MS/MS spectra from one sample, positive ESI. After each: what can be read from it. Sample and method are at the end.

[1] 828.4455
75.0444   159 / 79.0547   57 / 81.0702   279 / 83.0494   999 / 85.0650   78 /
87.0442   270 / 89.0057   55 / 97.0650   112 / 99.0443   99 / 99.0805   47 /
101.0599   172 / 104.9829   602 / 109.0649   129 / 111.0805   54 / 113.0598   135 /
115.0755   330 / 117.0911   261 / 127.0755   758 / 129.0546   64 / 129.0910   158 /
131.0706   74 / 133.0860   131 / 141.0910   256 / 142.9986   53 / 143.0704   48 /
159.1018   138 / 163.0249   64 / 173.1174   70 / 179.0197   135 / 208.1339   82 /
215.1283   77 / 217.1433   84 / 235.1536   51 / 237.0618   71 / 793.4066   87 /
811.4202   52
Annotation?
Low-mass fragments fit 141.0910 C8H13O2+, 127.0755 C7H11O2+, 117.0911 C6H13O2+, 115.0755 C6H11O2+, 101.0599 C5H9O2+, 87.0442 C4H7O2+, 83.0494 C5H7O+, 81.0702 C6H9+. No formula scored well. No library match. Retention time: 421 s.

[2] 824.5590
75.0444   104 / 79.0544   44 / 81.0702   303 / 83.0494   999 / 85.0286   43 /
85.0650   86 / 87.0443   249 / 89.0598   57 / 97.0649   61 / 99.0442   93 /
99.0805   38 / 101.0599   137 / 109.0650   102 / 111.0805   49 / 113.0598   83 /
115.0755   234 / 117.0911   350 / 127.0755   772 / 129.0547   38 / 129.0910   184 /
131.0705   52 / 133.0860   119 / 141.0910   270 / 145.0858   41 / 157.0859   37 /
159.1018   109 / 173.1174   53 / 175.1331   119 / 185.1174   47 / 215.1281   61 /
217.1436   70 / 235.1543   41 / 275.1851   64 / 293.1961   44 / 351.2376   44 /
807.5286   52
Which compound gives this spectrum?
Low-mass fragments fit 141.0910 C8H13O2+, 129.0910 C7H13O2+, 127.0755 C7H11O2+, 117.0911 C6H13O2+, 115.0755 C6H11O2+, 87.0443 C4H7O2+, 83.0494 C5H7O+, 81.0702 C6H9+. No formula scored well. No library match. Retention time: 422 s.

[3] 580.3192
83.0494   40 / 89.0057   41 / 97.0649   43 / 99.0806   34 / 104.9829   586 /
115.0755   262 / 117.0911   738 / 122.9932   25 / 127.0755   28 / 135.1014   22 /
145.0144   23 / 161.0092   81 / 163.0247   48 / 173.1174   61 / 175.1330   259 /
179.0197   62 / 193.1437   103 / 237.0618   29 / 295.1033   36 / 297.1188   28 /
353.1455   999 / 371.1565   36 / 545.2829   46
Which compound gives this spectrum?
Low-mass fragments fit 173.1174 C9H17O3+, 117.0911 C6H13O2+, 115.0755 C6H11O2+. No formula scored well. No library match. Retention time: 425 s.

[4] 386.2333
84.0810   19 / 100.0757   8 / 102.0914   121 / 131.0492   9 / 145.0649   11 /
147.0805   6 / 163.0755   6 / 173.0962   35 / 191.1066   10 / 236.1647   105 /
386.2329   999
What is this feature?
Tentatively CN(C)CC(O)COc1ccc(C(C)(C)c2ccc(OCC3CO3)cc2)cc1 (C23H31NO4, [M+H]+). Class: Benzene and substituted derivatives. Retention time: 426 s.
Structure candidates for C23H31NO4 [M+H]+, most likely first: CN(C)CC(O)COc1ccc(C(C)(C)c2ccc(OCC3CO3)cc2)cc1, p=52%; other, p=48%

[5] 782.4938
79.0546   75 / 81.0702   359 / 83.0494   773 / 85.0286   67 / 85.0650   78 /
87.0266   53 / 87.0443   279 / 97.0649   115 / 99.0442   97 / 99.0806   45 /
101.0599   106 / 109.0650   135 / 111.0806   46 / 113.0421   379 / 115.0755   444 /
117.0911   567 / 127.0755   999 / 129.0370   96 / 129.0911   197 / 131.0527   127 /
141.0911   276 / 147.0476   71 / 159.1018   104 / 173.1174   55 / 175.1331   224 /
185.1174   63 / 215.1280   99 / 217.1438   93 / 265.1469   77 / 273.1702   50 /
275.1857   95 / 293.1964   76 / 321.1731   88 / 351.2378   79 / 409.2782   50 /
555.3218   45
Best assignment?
Low-mass fragments fit 141.0911 C8H13O2+, 129.0911 C7H13O2+, 127.0755 C7H11O2+, 117.0911 C6H13O2+, 115.0755 C6H11O2+, 87.0443 C4H7O2+, 83.0494 C5H7O+, 81.0702 C6H9+. No formula scored well. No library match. Retention time: 427 s.

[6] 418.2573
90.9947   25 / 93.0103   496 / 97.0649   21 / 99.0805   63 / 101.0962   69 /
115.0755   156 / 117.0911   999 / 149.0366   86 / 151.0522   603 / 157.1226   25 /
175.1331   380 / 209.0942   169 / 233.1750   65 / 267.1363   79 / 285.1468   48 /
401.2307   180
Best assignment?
Mass differences fit NH3 to 401.2307. Ion formula probably C18H41ClNO7+. Retention time: 427 s.

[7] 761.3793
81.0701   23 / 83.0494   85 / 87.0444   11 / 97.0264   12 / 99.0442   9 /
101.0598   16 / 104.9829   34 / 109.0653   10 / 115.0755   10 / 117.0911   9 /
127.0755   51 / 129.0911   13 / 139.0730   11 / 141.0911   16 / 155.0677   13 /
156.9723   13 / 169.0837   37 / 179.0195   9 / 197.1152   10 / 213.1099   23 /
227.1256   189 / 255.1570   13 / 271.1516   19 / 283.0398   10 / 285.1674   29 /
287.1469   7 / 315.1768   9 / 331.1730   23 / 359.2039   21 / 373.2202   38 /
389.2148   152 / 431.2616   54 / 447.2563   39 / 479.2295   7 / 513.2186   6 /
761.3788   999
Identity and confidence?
Low-mass fragments fit 141.0911 C8H13O2+, 129.0911 C7H13O2+, 127.0755 C7H11O2+, 115.0755 C6H11O2+, 101.0598 C5H9O2+, 87.0444 C4H7O2+, 83.0494 C5H7O+, 81.0701 C6H9+. No formula scored well. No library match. Retention time: 427 s.

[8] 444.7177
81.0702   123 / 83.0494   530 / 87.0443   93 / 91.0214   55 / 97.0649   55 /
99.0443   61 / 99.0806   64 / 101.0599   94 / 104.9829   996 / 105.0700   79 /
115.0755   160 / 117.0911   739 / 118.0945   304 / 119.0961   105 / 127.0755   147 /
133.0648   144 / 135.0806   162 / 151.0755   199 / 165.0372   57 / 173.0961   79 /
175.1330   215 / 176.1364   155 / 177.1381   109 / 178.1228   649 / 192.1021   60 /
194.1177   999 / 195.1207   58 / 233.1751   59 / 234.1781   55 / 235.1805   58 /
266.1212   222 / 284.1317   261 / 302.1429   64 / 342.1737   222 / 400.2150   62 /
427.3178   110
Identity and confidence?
Low-mass fragments fit 151.0755 C9H11O2+, 135.0806 C9H11O+, 127.0755 C7H11O2+, 117.0911 C6H13O2+, 115.0755 C6H11O2+, 101.0599 C5H9O2+, 83.0494 C5H7O+, 81.0702 C6H9+. No formula scored well. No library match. Retention time: 428 s.

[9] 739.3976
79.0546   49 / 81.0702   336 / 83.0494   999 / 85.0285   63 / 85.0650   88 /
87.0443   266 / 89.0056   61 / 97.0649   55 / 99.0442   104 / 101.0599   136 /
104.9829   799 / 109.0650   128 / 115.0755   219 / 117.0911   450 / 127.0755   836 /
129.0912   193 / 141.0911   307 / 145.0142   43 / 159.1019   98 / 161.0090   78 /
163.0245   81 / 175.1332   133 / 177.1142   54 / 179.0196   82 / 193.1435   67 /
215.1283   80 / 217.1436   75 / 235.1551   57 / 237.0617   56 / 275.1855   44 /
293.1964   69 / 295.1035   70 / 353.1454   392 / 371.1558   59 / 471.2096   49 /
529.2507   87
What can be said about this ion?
Low-mass fragments fit 141.0911 C8H13O2+, 129.0912 C7H13O2+, 127.0755 C7H11O2+, 117.0911 C6H13O2+, 115.0755 C6H11O2+, 87.0443 C4H7O2+, 83.0494 C5H7O+, 81.0702 C6H9+. Tentative formulas, best first: C45H59N2O3S2+ (97% of fragment height). The first would be C45H58N2O3S2 as [M+H]+. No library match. Retention time: 428 s.

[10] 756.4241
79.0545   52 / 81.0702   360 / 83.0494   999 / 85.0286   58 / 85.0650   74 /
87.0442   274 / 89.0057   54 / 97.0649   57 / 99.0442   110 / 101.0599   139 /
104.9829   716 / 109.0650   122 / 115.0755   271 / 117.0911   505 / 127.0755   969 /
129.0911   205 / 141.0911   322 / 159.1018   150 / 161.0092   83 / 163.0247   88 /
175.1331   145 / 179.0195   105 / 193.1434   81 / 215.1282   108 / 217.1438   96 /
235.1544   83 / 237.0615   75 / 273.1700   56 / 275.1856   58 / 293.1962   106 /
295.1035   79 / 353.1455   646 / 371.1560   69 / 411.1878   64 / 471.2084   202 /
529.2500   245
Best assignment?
Low-mass fragments fit 141.0911 C8H13O2+, 129.0911 C7H13O2+, 127.0755 C7H11O2+, 117.0911 C6H13O2+, 115.0755 C6H11O2+, 87.0442 C4H7O2+, 83.0494 C5H7O+, 81.0702 C6H9+. No formula scored well. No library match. Retention time: 430 s.

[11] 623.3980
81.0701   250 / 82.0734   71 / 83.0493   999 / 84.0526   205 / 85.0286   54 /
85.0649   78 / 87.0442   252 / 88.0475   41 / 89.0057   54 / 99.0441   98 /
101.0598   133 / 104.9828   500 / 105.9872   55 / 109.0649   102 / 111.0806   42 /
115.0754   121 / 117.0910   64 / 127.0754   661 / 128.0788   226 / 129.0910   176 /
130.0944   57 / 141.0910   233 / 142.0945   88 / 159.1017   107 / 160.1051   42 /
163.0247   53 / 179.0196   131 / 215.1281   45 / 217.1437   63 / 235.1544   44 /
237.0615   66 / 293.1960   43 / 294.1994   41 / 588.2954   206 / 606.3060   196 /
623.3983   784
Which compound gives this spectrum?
Ion C29H60NaO12+, likely [M+Na]+ of C29H60O12; structure open. Another ion of the same compound would help confirm this. Retention time: 430 s.

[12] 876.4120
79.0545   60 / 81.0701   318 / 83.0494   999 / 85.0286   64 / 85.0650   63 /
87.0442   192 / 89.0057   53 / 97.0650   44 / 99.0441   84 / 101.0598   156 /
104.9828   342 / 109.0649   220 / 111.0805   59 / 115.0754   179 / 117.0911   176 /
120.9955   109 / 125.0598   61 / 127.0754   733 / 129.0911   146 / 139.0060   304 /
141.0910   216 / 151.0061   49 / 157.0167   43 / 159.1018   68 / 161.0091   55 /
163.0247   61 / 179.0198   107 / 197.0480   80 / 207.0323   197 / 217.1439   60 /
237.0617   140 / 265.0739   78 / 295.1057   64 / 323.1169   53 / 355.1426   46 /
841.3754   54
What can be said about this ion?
Low-mass fragments fit 141.0910 C8H13O2+, 127.0754 C7H11O2+, 117.0911 C6H13O2+, 115.0754 C6H11O2+, 109.0649 C7H9O+, 87.0442 C4H7O2+, 83.0494 C5H7O+, 81.0701 C6H9+. No formula scored well. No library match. Retention time: 431 s.

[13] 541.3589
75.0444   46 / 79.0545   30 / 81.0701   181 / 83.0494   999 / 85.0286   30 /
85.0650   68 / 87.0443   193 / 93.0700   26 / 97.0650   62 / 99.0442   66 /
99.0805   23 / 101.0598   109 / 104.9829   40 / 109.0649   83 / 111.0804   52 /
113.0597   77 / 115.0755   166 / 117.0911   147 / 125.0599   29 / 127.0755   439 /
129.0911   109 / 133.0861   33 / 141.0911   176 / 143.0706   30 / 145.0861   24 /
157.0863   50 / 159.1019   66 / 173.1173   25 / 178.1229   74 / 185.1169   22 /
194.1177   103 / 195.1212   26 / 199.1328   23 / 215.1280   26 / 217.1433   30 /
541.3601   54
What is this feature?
Ion formula probably C26H53O11+. Retention time: 431 s.

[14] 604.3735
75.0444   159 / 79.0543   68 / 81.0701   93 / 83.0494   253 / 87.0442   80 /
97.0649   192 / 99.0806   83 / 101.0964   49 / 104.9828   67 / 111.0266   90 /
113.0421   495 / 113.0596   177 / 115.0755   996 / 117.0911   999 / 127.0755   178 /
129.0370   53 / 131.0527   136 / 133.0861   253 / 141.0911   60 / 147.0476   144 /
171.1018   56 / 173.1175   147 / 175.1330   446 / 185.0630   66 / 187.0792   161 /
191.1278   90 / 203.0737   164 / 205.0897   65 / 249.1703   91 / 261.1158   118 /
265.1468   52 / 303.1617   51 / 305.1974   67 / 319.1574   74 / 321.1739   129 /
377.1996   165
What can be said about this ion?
Low-mass fragments fit 133.0861 C6H13O3+, 127.0755 C7H11O2+, 117.0911 C6H13O2+, 115.0755 C6H11O2+, 113.0596 C6H9O2+, 97.0649 C6H9O+, 83.0494 C5H7O+, 75.0444 C3H7O2+. Tentative formulas, best first: C27H58NO11S+ (96% of fragment height). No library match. Retention time: 433 s.

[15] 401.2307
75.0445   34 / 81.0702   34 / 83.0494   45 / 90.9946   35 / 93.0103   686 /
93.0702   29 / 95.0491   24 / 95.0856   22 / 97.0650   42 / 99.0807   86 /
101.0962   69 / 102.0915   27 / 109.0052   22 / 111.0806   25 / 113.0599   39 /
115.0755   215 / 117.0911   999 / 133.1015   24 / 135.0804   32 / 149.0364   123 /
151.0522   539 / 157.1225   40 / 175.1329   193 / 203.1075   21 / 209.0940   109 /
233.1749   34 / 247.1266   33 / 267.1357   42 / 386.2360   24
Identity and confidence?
Low-mass fragments fit 117.0911 C6H13O2+, 115.0755 C6H11O2+, 101.0962 C6H13O+, 99.0807 C6H11O+. Tentative formulas, best first: C17H38O8P+ (97% of fragment height). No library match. Retention time: 434 s.

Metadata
Source given for the study: environmental samples
Mass spectrometer: Q Exactive
Preparation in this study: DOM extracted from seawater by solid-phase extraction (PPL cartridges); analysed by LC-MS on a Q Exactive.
Sample metadata: extract: solid-phase extraction (PPL); material: coral reef seawater dissolved organic matter; method: Q Exactive LC-MS; setting: coral reef
Study: DOM - Curacao Coral Reef
